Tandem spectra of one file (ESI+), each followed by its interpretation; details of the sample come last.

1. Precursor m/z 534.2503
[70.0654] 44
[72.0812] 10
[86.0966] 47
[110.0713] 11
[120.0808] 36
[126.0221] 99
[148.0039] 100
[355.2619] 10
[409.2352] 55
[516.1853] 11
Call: C26H41NNaO7S+; most likely C26H41NO7S as [M+Na]+. No structure assigned. Likely class: Steroids and steroid derivatives. Another ion of the same compound would help confirm this. tR 3.7 min.
Peak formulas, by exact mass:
70.0654 = C4H8N+
72.0812 = C4H10N+
86.0966 = C5H12N+
120.0808 = C8H10N+
126.0221 = C2H8NO3S+
355.2619 = C22H36NaO2+
409.2352 = C24H34NaO4+

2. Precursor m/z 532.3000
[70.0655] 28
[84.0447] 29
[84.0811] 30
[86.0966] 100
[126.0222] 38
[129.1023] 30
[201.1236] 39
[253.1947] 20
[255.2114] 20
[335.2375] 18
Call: Fragments with one fitting formula: 129.1023 C6H13N2O+, 86.0966 C5H12N+, 84.0811 C5H10N+, 84.0447 C4H6NO+, 70.0655 C4H8N+. No confident formula. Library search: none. tR 3.8 min.

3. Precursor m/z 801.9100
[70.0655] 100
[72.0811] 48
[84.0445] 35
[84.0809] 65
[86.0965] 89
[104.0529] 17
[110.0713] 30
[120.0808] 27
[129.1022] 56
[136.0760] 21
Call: Fragments with one fitting formula: 136.0760 C8H10NO+, 129.1022 C6H13N2O+, 120.0808 C8H10N+, 110.0713 C5H8N3+, 86.0965 C5H12N+, 84.0809 C5H10N+, 84.0445 C4H6NO+, 72.0811 C4H10N+, 70.0655 C4H8N+. No confident formula. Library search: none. tR 4.0 min.

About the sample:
Source: Mus musculus
Instrument: Q Exactive
Run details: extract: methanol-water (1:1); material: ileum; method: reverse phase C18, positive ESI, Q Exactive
Data set: ABX 3D Mouse Plates 1-16
Keywords: 3DMouse
Repository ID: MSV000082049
